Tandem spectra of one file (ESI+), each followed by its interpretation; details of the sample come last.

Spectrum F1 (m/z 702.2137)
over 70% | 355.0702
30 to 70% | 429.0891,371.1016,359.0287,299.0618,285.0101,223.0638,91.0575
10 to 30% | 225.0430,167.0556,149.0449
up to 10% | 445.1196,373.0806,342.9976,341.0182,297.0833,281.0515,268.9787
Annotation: Likely siloxane background ion. Confidence 0.95. tR 699 s.

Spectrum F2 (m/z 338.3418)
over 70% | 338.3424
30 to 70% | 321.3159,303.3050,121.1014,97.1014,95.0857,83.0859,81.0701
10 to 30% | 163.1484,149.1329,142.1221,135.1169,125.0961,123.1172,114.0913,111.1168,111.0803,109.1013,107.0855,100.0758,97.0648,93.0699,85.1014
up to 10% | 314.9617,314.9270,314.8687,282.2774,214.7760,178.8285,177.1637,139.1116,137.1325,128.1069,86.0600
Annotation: C22H44NO+; most likely C22H43NO as [M+H]+. No structure assigned. Likely class: Fatty Acyls. Confidence 0.96. tR 730 s.
Annotated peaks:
- 338.3424 C22H44NO+ (precursor)
- 321.3159 C22H41O+ loss of NH3
- 303.3050 C22H39+ loss of H2O + NH3
- 177.1637 C13H21+
- 163.1484 C12H19+
- 149.1329 C11H17+
- 142.1221 C8H16NO+
- 139.1116 C9H15O+
- 137.1325 C10H17+
- 135.1169 C10H15+
- 128.1069 C7H14NO+
- 125.0961 C8H13O+
- 123.1172 C9H15+
- 121.1014 C9H13+
- 114.0913 C6H12NO+
- 111.1168 C8H15+
- 111.0803 C7H11O+
- 109.1013 C8H13+
- 107.0855 C8H11+
- 100.0758 C5H10NO+
- 97.1014 C7H13+
- 97.0648 C6H9O+
- 95.0857 C7H11+
- 93.0699 C7H9+
- 86.0600 C4H8NO+
- 85.1014 C6H13+
- 83.0859 C6H11+
- 81.0701 C6H9+

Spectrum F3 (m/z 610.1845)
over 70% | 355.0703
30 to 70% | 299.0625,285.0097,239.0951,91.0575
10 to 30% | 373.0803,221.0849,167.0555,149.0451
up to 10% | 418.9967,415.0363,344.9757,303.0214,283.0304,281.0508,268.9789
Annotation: Likely siloxane background ion. Confidence 0.95. tR 766 s.

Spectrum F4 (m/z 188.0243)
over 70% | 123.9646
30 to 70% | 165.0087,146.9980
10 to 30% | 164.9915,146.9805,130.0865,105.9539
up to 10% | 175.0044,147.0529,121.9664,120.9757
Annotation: Probably not a sample metabolite as such: iron adduct ion, FeC5H12N2O2+. This scan alone may not settle the call. Confidence 0.79. tR 779 s.

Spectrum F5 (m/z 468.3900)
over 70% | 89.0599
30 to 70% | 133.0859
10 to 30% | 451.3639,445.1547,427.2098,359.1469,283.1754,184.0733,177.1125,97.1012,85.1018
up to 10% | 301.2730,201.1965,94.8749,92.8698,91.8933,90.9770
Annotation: C24H54NO7+; most likely C24H50O7 as [M+NH4]+. No structure assigned. Confidence 0.79. tR 780 s.
Annotated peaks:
- 451.3639 C24H51O7+ loss of NH3
- 283.1754 C12H27O7+
- 97.1012 C7H13+
- 85.1018 C6H13+
Chance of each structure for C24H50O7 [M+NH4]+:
- Hexaethylene glycol monododecyl ether, CCCCCCCCCCCCOCCOCCOCCOCCOCCOCCO, p=20%
- CCCCCCCCCCC(C)OCCOCCOCCOCCOCCOCCO (in silico), p=5%
- other, p=75%

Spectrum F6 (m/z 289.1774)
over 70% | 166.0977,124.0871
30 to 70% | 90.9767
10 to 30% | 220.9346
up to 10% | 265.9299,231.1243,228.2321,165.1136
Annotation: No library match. Formula: undetermined. Fragments with one fitting formula: 166.0977 C8H12N3O+, 124.0871 C6H10N3+. tR 781 s.

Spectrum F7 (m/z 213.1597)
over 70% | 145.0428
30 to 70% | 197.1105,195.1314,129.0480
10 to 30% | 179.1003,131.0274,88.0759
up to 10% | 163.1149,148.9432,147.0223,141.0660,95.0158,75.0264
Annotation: Ion formula probably C11H21N2O2+. The call may need more than this one scan. tR 781 s.

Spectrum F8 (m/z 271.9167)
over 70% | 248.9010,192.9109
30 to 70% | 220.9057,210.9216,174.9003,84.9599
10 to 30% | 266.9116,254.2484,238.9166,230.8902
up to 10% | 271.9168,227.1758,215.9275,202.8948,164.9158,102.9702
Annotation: Likely inorganic or metal-containing ion. Confidence 0.80. tR 783 s.

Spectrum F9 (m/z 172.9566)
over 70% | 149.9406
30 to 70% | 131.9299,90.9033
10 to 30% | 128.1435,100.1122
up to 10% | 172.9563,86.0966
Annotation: Likely inorganic or metal-containing ion. Confidence 0.80. tR 784 s.

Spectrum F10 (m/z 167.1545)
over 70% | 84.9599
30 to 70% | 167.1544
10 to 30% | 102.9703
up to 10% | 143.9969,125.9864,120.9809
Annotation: Ion formula probably C10H19N2+. The call may need more than this one scan. Some main peaks are unassigned, so the spectrum may be mixed. tR 790 s.

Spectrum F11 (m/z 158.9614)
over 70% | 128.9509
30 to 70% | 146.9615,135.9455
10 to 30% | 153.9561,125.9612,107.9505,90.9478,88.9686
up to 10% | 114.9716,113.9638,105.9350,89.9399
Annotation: Likely inorganic or metal-containing ion. Confidence 0.80. tR 838 s.

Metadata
Source given for the study: Ocean Environmental Samples
Acquired on: Q Exactive
Method: Q Exactive
Data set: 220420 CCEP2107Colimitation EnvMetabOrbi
Tags: Ocean
